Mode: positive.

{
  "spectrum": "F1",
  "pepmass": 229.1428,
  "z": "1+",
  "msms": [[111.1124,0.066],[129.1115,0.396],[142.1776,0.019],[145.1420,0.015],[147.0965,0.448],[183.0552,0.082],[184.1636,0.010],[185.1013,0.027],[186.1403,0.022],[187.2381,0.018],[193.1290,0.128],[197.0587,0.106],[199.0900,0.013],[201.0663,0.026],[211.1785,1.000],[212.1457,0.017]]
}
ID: Ion formula C12H21O4+; adduct and structure open. This scan alone may not settle the call. Some main peaks are unassigned, so the spectrum may be mixed. It comes off at 9.0 min.

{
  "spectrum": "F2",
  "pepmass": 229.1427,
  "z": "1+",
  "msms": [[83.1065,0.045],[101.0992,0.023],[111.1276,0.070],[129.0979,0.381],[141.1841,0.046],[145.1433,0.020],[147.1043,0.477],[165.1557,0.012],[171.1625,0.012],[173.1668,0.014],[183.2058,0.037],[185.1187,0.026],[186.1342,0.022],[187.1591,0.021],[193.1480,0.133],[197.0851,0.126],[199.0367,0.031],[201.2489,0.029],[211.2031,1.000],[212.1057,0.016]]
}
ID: Tentative composition C12H21O4+. This scan alone may not settle the call. Some main peaks are unassigned, so the spectrum may be mixed. It comes off at 9.1 min.

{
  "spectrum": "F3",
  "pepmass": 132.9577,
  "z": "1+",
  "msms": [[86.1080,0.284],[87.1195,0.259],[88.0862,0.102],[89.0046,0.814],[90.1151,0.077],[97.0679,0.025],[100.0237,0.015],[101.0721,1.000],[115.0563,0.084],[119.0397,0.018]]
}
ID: Reads as inorganic or metal-containing ion. This scan alone may not settle the call. It comes off at 9.1 min.

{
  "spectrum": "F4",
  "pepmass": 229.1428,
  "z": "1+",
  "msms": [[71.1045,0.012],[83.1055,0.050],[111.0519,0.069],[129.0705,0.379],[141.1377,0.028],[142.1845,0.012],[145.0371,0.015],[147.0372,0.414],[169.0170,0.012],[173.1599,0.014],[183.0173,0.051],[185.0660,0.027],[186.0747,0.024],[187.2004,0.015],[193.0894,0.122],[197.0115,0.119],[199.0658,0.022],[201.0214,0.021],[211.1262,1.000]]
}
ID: Tentative composition C12H21O4+. This scan alone may not settle the call. Some main peaks are unassigned, so the spectrum may be mixed. It comes off at 9.1 min.

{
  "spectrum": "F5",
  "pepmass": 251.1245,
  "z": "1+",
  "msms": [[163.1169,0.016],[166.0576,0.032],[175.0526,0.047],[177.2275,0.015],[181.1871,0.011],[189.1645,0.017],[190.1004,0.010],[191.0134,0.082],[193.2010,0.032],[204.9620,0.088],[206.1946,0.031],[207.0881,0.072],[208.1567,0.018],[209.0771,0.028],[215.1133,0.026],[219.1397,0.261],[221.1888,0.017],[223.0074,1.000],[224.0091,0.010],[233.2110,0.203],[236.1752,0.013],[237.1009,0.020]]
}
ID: Ion formula C12H20NaO4+; adduct and structure open. Another ion of the same compound would help confirm this. Some main peaks are unassigned, so the spectrum may be mixed. It comes off at 9.0 min.

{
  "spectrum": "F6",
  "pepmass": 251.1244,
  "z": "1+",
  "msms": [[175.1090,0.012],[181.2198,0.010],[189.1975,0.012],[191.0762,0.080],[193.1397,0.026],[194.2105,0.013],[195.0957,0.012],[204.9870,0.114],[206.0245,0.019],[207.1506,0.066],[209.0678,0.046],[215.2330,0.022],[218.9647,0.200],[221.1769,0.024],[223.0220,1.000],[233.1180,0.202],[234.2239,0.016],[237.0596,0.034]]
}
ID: Ion formula C12H20NaO4+; adduct and structure open. Another ion of the same compound would help confirm this. Some main peaks are unassigned, so the spectrum may be mixed. It comes off at 9.1 min.

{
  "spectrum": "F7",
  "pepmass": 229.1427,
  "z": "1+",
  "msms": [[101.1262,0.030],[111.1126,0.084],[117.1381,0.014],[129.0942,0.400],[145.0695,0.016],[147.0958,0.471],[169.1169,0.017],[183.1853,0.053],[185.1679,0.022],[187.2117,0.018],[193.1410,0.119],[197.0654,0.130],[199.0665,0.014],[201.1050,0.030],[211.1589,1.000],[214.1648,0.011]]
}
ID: Tentative composition C12H21O4+. This scan alone may not settle the call. Some main peaks are unassigned, so the spectrum may be mixed. It comes off at 9.2 min.

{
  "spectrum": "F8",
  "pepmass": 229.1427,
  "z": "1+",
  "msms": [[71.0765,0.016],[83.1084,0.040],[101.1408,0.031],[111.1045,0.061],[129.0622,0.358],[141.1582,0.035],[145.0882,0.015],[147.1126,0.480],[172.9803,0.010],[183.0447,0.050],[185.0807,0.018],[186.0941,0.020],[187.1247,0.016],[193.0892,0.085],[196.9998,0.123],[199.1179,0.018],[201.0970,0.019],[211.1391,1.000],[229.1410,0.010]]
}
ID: Ion formula C12H21O4+; adduct and structure open. This scan alone may not settle the call. Some main peaks are unassigned, so the spectrum may be mixed. It comes off at 9.1 min.

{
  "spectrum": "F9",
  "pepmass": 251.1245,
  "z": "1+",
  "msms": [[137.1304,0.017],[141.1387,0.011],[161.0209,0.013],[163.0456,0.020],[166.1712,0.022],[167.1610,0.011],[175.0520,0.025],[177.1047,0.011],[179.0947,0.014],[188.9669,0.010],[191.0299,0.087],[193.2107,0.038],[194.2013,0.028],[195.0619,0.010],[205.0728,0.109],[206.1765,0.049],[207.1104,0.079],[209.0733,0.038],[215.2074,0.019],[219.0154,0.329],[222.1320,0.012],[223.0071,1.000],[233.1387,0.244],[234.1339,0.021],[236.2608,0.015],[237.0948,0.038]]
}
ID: Tentative composition C12H20NaO4+. Another ion of the same compound would help confirm this. Some main peaks are unassigned, so the spectrum may be mixed. It comes off at 9.1 min.

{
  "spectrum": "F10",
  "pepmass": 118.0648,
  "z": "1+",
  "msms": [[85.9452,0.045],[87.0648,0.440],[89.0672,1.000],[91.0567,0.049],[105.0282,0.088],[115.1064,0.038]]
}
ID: Tentative composition C8H8N+. This scan alone may not settle the call. Some main peaks are unassigned, so the spectrum may be mixed. It comes off at 8.9 min.

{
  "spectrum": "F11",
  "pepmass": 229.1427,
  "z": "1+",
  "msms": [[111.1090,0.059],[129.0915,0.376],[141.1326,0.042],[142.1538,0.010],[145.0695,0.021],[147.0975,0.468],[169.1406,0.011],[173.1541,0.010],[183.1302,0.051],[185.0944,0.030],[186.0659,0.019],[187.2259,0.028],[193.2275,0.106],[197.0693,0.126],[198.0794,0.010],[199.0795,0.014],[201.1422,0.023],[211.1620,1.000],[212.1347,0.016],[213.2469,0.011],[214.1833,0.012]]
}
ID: Tentative composition C12H21O4+. This scan alone may not settle the call. Some main peaks are unassigned, so the spectrum may be mixed. It comes off at 9.1 min.

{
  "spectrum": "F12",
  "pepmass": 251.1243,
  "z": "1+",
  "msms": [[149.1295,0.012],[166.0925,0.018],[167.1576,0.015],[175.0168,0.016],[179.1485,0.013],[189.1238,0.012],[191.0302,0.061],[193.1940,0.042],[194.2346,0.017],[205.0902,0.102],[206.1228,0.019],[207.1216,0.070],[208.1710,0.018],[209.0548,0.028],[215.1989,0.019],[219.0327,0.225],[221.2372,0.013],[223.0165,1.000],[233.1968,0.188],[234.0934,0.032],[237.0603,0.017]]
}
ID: Tentative composition C12H20NaO4+. Another ion of the same compound would help confirm this. Some main peaks are unassigned, so the spectrum may be mixed. It comes off at 9.1 min.

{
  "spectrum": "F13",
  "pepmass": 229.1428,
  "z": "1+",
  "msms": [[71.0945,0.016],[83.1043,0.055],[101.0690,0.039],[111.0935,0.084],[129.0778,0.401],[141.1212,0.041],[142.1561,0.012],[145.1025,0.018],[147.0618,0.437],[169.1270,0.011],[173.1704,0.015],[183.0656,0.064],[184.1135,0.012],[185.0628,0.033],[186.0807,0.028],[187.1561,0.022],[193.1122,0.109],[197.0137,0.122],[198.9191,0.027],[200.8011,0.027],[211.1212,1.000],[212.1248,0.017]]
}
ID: Tentative composition C12H21O4+. This scan alone may not settle the call. Some main peaks are unassigned, so the spectrum may be mixed. It comes off at 9.1 min.

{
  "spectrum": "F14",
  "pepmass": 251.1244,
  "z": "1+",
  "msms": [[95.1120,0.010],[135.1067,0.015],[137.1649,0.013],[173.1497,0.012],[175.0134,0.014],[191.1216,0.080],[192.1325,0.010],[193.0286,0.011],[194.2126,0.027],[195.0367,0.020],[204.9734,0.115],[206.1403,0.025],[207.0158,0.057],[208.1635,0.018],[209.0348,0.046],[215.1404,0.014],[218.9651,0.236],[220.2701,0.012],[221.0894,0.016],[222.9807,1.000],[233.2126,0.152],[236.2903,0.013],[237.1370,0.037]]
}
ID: Tentative composition C12H20NaO4+. Another ion of the same compound would help confirm this. Some main peaks are unassigned, so the spectrum may be mixed. It comes off at 9.1 min.

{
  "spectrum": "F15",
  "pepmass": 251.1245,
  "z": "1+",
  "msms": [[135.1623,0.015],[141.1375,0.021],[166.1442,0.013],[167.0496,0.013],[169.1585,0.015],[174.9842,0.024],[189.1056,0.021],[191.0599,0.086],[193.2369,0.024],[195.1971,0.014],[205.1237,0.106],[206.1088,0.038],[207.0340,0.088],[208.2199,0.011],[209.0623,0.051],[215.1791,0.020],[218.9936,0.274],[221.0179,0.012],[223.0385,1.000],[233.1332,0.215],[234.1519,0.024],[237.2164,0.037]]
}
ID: Tentative composition C12H20NaO4+. Another ion of the same compound would help confirm this. Some main peaks are unassigned, so the spectrum may be mixed. It comes off at 9.1 min.

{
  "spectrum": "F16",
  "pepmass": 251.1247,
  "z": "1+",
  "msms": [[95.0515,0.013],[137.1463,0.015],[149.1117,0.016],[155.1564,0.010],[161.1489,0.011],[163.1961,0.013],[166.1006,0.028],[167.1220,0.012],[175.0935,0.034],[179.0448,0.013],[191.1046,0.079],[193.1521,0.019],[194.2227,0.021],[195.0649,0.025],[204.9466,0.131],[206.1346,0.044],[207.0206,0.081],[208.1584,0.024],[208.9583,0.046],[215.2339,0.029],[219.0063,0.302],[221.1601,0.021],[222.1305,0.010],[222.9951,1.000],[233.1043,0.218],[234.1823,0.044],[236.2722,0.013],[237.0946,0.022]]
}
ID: Tentative composition C12H20NaO4+. Another ion of the same compound would help confirm this. Some main peaks are unassigned, so the spectrum may be mixed. It comes off at 9.0 min.

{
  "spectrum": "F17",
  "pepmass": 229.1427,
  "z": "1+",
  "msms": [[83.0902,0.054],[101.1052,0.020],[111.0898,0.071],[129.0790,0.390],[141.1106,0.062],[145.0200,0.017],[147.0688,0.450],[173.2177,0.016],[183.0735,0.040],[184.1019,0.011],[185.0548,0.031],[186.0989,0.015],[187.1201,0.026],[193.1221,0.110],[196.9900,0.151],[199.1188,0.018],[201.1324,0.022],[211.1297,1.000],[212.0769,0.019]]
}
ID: Tentative composition C12H21O4+. This scan alone may not settle the call. It comes off at 9.1 min.

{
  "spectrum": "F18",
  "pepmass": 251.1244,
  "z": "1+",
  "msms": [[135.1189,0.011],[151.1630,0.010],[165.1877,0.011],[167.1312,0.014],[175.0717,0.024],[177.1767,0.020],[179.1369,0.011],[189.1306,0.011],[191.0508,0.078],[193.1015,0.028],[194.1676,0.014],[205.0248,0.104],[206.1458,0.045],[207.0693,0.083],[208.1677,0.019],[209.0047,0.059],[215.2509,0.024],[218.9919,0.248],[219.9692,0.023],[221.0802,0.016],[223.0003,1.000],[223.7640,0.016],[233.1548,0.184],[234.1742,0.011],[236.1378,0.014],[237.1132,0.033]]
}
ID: Tentative composition C12H20NaO4+. Another ion of the same compound would help confirm this. Some main peaks are unassigned, so the spectrum may be mixed. It comes off at 9.1 min.

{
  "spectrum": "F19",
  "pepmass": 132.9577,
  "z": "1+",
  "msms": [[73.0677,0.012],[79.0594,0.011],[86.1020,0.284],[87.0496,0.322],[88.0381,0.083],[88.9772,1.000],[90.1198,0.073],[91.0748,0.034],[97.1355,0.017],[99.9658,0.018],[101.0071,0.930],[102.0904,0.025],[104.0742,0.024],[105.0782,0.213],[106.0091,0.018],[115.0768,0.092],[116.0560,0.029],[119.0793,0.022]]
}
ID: Reads as inorganic or metal-containing ion. This scan alone may not settle the call. It comes off at 9.2 min.

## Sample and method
Source: Homo sapiens
Acquired on: LTQ Orbitrap Velos (Thermo Scientific)
Study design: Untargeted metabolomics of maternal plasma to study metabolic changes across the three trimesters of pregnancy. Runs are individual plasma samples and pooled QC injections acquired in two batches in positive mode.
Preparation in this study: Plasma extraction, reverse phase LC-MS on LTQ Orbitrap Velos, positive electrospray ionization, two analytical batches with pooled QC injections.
Material: maternal plasma
Project: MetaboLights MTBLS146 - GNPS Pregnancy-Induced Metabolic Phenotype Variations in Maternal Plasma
